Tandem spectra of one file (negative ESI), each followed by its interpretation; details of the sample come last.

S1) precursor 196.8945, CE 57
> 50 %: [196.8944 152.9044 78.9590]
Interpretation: Reads as inorganic or metal-containing ion. A better scan would help confirm this. Estimated probability 0.78. RT = 498 s

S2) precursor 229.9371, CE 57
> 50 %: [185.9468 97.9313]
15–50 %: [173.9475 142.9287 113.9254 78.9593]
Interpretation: Reads as inorganic or metal-containing ion. Estimated probability 0.80. RT = 498 s

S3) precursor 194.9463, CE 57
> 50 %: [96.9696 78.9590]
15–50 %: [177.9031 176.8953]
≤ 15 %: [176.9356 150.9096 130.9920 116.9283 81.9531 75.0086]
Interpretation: Reads as inorganic or metal-containing ion. Estimated probability 0.80. RT = 496 s

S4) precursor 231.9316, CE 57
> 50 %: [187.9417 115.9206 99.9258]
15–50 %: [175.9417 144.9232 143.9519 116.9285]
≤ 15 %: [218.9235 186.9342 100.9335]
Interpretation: Reads as inorganic or metal-containing ion. Estimated probability 0.80. RT = 497 s

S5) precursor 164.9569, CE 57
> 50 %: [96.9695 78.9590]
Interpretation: Reads as inorganic or metal-containing ion. Estimated probability 0.65. RT = 499 s

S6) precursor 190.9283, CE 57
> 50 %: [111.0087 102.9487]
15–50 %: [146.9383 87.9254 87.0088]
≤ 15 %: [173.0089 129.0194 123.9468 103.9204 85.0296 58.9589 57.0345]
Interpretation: Reads as inorganic or metal-containing ion. Estimated probability 0.80. RT = 497 s

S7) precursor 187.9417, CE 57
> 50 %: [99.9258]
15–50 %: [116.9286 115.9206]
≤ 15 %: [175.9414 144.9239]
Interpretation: Reads as inorganic or metal-containing ion. Estimated probability 0.80. RT = 499 s

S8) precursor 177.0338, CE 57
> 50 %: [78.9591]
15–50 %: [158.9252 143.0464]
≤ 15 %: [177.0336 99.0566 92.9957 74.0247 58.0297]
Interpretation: Ion formula C5H9N2O3S-; adduct and structure open. Much of the strong signal is not assigned to this ion. RT = 497 s

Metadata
MS platform: Thermo Q Exactive HF hybrid Orbitrap
Study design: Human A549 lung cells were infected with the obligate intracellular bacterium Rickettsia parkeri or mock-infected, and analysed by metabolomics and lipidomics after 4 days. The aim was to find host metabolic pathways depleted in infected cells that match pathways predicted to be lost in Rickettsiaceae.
Run type: blank
Dataset: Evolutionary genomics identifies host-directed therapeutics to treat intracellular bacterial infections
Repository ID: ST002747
